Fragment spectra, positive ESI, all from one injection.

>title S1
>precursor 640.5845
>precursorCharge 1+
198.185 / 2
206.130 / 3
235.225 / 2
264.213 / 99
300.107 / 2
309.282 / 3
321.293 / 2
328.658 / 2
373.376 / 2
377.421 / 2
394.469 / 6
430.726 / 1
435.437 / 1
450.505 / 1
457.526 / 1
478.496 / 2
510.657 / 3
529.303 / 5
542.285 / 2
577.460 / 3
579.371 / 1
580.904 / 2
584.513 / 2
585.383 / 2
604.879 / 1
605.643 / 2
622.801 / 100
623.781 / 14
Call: Ion formula probably C39H78NO5+. Some main peaks are unassigned, so the spectrum may be mixed. Observed at 63.4 min.

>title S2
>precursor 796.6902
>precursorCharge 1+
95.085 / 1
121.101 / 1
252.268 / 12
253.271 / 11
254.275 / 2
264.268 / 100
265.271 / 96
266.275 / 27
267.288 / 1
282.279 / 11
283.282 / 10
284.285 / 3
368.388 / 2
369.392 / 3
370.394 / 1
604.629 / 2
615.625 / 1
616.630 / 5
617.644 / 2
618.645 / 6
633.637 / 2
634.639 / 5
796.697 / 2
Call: Ion formula probably C48H92NO7+. The selected precursor is its M+2 isotope peak. Observed at 63.3 min.

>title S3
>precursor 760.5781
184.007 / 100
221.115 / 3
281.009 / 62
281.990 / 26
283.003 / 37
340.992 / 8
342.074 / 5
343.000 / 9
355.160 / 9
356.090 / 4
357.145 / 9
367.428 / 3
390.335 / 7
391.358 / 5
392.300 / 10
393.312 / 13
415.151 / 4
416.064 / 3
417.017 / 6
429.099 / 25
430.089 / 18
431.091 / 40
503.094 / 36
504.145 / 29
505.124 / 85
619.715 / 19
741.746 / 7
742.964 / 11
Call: Ion formula probably C42H83NO8P+. A better scan would help confirm this. Some main peaks are unassigned, so the spectrum may be mixed. Observed at 63.4 min.

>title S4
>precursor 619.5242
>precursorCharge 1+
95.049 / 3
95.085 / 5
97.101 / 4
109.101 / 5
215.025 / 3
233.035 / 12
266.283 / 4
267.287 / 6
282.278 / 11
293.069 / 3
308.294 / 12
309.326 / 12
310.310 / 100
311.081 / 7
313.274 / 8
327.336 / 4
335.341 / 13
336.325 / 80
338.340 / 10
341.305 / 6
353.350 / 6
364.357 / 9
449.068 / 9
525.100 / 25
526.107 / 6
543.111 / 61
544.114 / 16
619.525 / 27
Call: Ion formula probably C37H72NaO5+. A better scan would help confirm this. Some main peaks are unassigned, so the spectrum may be mixed. Observed at 63.3 min.

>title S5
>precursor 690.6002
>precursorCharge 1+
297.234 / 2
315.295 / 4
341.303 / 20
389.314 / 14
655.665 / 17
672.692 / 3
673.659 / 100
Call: Ion formula probably C43H80NO5+. Some main peaks are unassigned, so the spectrum may be mixed. Observed at 63.2 min.

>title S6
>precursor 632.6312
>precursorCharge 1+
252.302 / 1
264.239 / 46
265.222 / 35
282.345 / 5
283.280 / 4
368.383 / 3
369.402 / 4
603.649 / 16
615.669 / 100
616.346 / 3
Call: Ion formula probably C42H82NO2+. A better scan would help confirm this. Some main peaks are unassigned, so the spectrum may be mixed. Observed at 63.3 min.

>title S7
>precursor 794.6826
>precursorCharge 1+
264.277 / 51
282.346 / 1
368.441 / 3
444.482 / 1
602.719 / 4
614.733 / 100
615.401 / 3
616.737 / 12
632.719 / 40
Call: Composition C48H92NO7+; not identified further. A better scan would help confirm this. Some main peaks are unassigned, so the spectrum may be mixed. Observed at 63.2 min.

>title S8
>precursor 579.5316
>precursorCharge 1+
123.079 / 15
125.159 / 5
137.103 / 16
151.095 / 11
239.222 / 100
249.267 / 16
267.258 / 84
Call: Composition C37H71O4+; not identified further. A better scan would help confirm this. Observed at 63.2 min.

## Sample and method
Sample origin: Mus musculus
MS platform: LTQ Orbitrap Velos
Preparation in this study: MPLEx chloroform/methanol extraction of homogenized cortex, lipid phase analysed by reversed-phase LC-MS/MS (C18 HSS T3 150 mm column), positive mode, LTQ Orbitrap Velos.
Sample: extract: MPLEx chloroform/methanol, lipid phase; time: 6 days; strain: C57BL/6J; treatment: West Nile virus E218A mutant; method: LC-MS/MS lipidomics, positive mode, C18 150 mm; material: brain cortex
Project: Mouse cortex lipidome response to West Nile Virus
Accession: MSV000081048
